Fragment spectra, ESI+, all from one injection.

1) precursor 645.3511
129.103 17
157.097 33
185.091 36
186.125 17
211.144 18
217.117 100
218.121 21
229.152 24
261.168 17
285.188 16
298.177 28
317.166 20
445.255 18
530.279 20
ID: No formula scored well. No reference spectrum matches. Elutes at 261 s.

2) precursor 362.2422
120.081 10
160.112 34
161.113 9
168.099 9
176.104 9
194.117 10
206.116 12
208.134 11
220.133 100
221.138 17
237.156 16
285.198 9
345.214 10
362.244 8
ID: Precursor loses NH3 to 345.214. Candidate ion formulas, none certain: C18H33N3NaO3+ 0.11. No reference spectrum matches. Elutes at 277 s.

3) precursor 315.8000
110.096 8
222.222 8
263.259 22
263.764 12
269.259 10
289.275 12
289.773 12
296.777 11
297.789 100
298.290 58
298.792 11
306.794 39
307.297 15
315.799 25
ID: Precursor loses H2O to 297.789. No formula scored well. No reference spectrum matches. Elutes at 343 s.

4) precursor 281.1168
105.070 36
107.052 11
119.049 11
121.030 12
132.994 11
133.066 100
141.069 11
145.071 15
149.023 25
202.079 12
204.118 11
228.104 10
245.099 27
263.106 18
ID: C18H17O3+; most likely C18H16O3 as [M+H]+. No structure assigned. Elutes at 359 s.
Peak assignments: 105.070 = C8H9+; 119.049 = C8H7O+; 121.030 = C7H5O2+; 133.066 = C9H9O+; 141.069 = C11H9+; 149.023 = C8H5O3+; 245.099 = C18H13O+ (2 H2O lost); 263.106 = C18H15O2+ (H2O lost)

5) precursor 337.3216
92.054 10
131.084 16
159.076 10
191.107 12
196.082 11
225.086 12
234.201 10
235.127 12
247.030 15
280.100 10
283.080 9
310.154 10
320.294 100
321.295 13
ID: Precursor loses NH3 to 320.294. Candidate ion formulas, none certain: C21H41N2O+ 0.36. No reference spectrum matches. Elutes at 369 s.

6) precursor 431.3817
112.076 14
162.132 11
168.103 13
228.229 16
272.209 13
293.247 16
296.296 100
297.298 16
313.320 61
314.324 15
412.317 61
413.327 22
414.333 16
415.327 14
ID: No formula scored well. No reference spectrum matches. Elutes at 373 s.

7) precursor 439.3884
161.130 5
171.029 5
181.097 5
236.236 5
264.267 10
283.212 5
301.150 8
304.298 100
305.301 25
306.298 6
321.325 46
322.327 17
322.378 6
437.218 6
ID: Candidate ion formulas, none certain: C26H51N2O3+ 0.14. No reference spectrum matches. Elutes at 386 s.

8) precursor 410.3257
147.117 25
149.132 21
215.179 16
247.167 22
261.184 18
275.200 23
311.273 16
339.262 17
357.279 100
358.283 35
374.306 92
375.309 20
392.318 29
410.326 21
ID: Best ion formula, uncertain: C24H44NO4+. Elutes at 388 s.
Peak assignments: 147.117 = C11H15+; 149.132 = C11H17+; 215.179 = C16H23+; 311.273 = C23H35+ (CH9NO4 lost); 357.279 = C24H37O2+ (2 H2O + NH3 lost); 374.306 = C24H40NO2+ (2 H2O lost); 392.318 = C24H42NO3+ (H2O lost); 410.326 = C24H44NO4+ (precursor)

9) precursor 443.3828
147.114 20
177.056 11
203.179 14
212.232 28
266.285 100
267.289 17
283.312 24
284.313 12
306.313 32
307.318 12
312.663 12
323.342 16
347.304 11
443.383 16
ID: Candidate ion formulas, none certain: C25H51N2O4+ 0.24. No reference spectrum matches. Elutes at 412 s.

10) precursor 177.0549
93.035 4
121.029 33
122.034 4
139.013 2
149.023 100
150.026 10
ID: Best ion formula, uncertain: C10H9O3+. This spectrum alone may not be enough to confirm it. Elutes at 418 s.
Peak assignments: 93.035 = C6H5O+ (C4H4O2 lost); 121.029 = C7H5O2+ (C3H4O lost); 149.023 = C8H5O3+ (C2H4 lost)
Ranked candidates for C10H10O4 [M+H-H2O]+: Monoethyl phthalate, CCOC(=O)c1ccccc1C(=O)O: 0.19; not listed: 0.81

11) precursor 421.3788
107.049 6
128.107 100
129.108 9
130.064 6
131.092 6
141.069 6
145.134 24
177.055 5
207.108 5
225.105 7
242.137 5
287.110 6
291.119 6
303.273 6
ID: Candidate ion formulas, none certain: C26H49N2O2+ 0.78. Assuming C26H49N2O2+: fragments: 303.273 C21H35O+, 145.134 C7H17N2O+, 141.069 C11H9+, 128.107 C7H14NO+, 107.049 C7H7O+. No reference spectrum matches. Elutes at 442 s.

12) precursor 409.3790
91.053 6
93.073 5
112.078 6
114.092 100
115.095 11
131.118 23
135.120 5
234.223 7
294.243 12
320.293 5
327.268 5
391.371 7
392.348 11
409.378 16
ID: Best ion formula, uncertain: C25H49N2O2+. Elutes at 448 s.
Peak assignments: 91.053 = C7H7+; 112.078 = C6H10NO+; 114.092 = C6H12NO+; 131.118 = C6H15N2O+; 234.223 = C16H28N+; 294.243 = C18H32NO2+; 320.293 = C21H38NO+ (C4H11NO lost); 391.371 = C25H47N2O+ (H2O lost); 409.378 = C25H49N2O2+ (precursor)

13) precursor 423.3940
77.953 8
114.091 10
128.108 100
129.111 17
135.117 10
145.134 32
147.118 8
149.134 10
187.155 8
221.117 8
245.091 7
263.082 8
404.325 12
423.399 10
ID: Candidate ion formulas, none certain: C26H51N2O2+ 0.80. If right, neutral C26H50N2O2, [M+H]+. Assuming C26H51N2O2+: main product ions: 149.134 C11H17+, 147.118 C11H15+, 145.134 C7H17N2O+, 135.117 C10H15+, 128.108 C7H14NO+, 114.091 C6H12NO+. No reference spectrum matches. Elutes at 448 s.

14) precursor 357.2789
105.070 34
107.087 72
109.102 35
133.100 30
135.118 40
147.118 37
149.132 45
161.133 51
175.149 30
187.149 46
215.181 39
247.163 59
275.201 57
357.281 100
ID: Small ions: 107.087 C8H11+. Candidate ion formulas, none certain: C19H37N2O4+ 0.10. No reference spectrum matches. Elutes at 454 s.

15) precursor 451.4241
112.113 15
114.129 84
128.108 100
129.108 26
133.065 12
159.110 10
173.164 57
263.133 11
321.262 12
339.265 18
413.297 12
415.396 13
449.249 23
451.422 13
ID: Candidate ion formulas, none certain: C28H55N2O2+ 0.61. If right, neutral C28H54N2O2, [M+H]+. Assuming C28H55N2O2+: fragments: 173.164 C9H21N2O+, 133.065 C9H9O+, 128.108 C7H14NO+, 114.129 C7H16N+, 112.113 C7H14N+. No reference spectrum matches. Elutes at 456 s.

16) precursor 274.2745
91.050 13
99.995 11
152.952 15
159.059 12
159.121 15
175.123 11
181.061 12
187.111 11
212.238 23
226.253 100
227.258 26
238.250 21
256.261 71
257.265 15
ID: Best ion formula, uncertain: C16H36NO2+. Elutes at 459 s.

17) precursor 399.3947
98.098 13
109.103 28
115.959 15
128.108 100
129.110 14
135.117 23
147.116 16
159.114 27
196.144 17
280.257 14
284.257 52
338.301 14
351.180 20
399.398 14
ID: Small ions: 109.103 C8H13+, 98.098 C6H12N+. Candidate ion formulas, none certain: C24H51N2O2+ 0.34. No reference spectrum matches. Elutes at 466 s.

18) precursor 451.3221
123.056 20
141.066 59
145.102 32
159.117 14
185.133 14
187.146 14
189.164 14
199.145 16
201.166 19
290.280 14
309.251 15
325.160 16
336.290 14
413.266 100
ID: No formula scored well. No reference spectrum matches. Elutes at 471 s.

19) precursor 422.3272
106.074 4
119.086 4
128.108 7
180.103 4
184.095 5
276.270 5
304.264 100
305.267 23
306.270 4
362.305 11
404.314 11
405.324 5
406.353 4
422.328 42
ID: Best ion formula, uncertain: C25H44NO4+. Elutes at 477 s.
Peak assignments: 128.108 = C7H14NO+; 276.270 = C19H34N+; 304.264 = C20H34NO+; 362.305 = C23H40NO2+ (C2H4O2 lost); 404.314 = C25H42NO3+ (H2O lost)

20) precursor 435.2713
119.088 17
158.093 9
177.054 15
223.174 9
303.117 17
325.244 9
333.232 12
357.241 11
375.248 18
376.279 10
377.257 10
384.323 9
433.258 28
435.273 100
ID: Precursor loses C2H4O2 to 375.248. No formula scored well. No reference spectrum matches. Elutes at 478 s.

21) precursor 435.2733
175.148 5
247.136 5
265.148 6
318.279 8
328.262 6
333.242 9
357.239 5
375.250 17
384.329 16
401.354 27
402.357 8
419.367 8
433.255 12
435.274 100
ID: Best ion formula, uncertain: C23H40NaO6+. A better scan would help confirm this. Elutes at 499 s.

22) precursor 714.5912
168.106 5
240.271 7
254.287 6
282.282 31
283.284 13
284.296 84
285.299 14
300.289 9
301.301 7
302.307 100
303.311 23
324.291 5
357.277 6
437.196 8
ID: Best ion formula, uncertain: C41H80NO8+. Elutes at 515 s.
Peak assignments: 240.271 = C16H34N+; 254.287 = C17H36N+; 282.282 = C18H36NO+; 284.296 = C18H38NO+; 300.289 = C18H38NO2+; 302.307 = C18H40NO2+; 324.291 = C20H38NO2+; 357.277 = C24H37O2+

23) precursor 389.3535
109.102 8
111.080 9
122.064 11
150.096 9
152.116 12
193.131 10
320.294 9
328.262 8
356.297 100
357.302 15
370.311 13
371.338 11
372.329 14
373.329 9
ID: Precursor loses NH3 to 372.329. Candidate ion formulas, none certain: C25H45N2O+ 0.58. If right, neutral C25H44N2O, [M+H]+. Assuming C25H45N2O+: fragment formulas: 372.329 C25H42NO+, 320.294 C21H38NO+, 111.080 C7H11O+, 109.102 C8H13+. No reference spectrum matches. Elutes at 521 s.

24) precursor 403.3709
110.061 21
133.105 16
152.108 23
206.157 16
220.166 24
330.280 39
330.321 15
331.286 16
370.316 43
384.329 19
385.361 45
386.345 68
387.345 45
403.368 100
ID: Best ion formula, uncertain: C26H47N2O+. Elutes at 523 s.

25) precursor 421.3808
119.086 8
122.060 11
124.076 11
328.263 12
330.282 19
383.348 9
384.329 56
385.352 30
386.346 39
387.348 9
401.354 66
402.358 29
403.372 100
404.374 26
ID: Best ion formula, uncertain: C26H49N2O2+. Elutes at 527 s.

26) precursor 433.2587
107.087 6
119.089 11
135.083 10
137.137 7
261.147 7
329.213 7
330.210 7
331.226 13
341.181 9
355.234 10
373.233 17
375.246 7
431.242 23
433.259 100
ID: Small ions: 107.087 C8H11+. No formula scored well. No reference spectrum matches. Elutes at 530 s.

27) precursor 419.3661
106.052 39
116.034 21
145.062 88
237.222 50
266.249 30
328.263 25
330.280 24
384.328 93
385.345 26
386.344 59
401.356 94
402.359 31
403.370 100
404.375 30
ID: Precursor loses H2O to 401.356, H2O + NH3 to 384.328. Small ions: 116.034 C4H6NO3+. Candidate ion formulas, none certain: C26H47N2O2+ 0.36. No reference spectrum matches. Elutes at 530 s.

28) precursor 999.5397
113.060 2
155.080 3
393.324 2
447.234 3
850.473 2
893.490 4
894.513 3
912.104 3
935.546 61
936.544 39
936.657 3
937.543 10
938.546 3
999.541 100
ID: [M+Na]+ of C51H76N8O9S; a weak lead is Cyclolinopeptide E, CCC(C)C1NC(=O)C(Cc2ccccc2)NC(=O)C(C(C)CC)NC(=O)C2CCCN2C(=O)C(Cc2ccccc2)NC(=O)C(C(C)C)NC(=O)C(C(C)CC)NC(=O)C(CC[S+](C)[O-])NC1=O or something close to it. Elutes at 530 s.
Ranked candidates for C51H76N8O9S [M+Na]+: CCC(C)C1N=C(O)C(Cc2ccccc2)N=C(O)C(CC(C)C)N=C(O)C2CCCN2C(=O)C(Cc2ccccc2)N=C(O)C(C(C)C)N=C(O)C(CC(C)C)N=C(O)C(CC[S+](C)[O-])N=C1O: 0.30; Cyclolinopeptide E, CCC(C)C1NC(=O)C(Cc2ccccc2)NC(=O)C(C(C)CC)NC(=O)C2CCCN2C(=O)C(Cc2ccccc2)NC(=O)C(C(C)C)NC(=O)C(C(C)CC)NC(=O)C(CC[S+](C)[O-])NC1=O: 0.10; not listed: 0.60

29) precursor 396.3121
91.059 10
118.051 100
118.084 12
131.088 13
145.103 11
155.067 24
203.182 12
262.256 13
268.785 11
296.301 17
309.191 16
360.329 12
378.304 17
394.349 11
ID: Best ion formula, uncertain: C23H42NO4+. Elutes at 538 s.
Peak assignments: 118.051 = C4H8NO3+; 145.103 = C11H13+; 203.182 = C15H23+; 262.256 = C18H32N+; 378.304 = C23H40NO3+ (H2O lost)

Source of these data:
Species: Homo sapiens
MS platform: maXis
Study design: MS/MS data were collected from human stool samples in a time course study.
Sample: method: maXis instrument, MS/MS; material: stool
Title: Human Stool Study from Human Stool
Keywords: Human, Time Course, Stool
